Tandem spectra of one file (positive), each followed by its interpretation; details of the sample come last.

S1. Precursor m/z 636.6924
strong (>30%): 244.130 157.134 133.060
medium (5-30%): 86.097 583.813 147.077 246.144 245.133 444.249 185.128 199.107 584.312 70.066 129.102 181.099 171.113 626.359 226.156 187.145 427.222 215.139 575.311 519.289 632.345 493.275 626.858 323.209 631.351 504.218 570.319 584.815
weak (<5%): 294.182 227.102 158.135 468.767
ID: Low-mass fragments fit 86.097 C5H12N+, 70.066 C4H8N+. No confident formula. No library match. Observed at 198 s.

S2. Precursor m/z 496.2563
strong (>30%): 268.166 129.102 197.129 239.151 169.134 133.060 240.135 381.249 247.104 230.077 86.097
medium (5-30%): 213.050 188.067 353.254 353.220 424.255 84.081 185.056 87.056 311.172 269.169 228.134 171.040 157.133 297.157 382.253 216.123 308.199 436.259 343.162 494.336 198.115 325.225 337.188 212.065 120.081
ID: Low-mass fragments fit 87.056 C3H7N2O+, 86.097 C5H12N+, 84.081 C5H10N+. No confident formula. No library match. Observed at 199 s.

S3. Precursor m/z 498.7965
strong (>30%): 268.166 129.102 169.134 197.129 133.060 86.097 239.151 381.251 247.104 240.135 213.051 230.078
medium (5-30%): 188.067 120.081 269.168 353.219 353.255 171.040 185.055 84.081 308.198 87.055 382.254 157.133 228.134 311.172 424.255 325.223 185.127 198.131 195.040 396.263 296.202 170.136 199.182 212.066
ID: Low-mass fragments fit 87.055 C3H7N2O+, 86.097 C5H12N+, 84.081 C5H10N+. No confident formula. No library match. Observed at 200 s.

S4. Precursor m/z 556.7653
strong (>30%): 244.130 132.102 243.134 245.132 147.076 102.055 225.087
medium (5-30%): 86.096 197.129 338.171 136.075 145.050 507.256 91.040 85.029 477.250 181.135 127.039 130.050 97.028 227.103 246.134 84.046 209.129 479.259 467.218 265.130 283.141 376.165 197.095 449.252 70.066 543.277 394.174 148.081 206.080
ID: Low-mass fragments fit 102.055 C4H8NO2+, 86.096 C5H12N+, 85.029 C4H5O2+, 84.046 C4H6NO+, 70.066 C4H8N+. No confident formula. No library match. Observed at 200 s.

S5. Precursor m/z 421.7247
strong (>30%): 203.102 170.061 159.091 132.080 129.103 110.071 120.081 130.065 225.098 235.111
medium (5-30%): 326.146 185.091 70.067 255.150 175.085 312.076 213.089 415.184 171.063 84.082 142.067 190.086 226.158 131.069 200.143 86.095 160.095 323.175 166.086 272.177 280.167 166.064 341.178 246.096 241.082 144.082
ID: Low-mass fragments fit 86.095 C5H12N+, 84.082 C5H10N+. No confident formula. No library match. Observed at 200 s.

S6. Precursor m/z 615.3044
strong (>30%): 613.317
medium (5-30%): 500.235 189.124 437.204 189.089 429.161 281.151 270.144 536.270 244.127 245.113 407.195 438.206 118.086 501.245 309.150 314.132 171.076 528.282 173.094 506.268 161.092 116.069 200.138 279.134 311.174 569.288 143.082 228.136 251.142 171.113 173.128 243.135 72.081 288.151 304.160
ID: Low-mass fragments fit 118.086 C5H12NO2+, 116.069 C5H10NO2+, 72.081 C4H10N+. No confident formula. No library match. Observed at 201 s.

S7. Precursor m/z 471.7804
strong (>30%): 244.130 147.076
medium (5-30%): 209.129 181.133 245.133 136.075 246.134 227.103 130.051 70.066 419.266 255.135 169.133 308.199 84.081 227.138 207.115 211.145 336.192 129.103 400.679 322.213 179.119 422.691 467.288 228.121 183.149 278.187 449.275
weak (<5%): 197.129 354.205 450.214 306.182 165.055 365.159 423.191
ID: Low-mass fragments fit 84.081 C5H10N+, 70.066 C4H8N+. No confident formula. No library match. Observed at 202 s.

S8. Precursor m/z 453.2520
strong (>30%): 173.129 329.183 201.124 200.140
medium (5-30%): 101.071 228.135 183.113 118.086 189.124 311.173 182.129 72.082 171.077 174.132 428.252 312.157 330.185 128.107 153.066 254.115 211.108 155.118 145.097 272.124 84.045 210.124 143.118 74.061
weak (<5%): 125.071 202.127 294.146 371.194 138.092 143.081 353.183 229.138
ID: Low-mass fragments fit 118.086 C5H12NO2+, 101.071 C4H9N2O+, 84.045 C4H6NO+, 74.061 C3H8NO+, 72.082 C4H10N+. No confident formula. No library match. Observed at 203 s.

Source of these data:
Source given for the study: food metagenome
MS platform: maXis
Preparation in this study: Standard ethanol extraction of food; C18 reversed-phase UHPLC, Bruker maXis Impact, positive polarity LC-MS/MS.
Material: Sour_cream
Method: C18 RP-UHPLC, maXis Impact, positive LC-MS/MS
Extract: ethanol
Data set: GFOP - Food - Plate13 complex
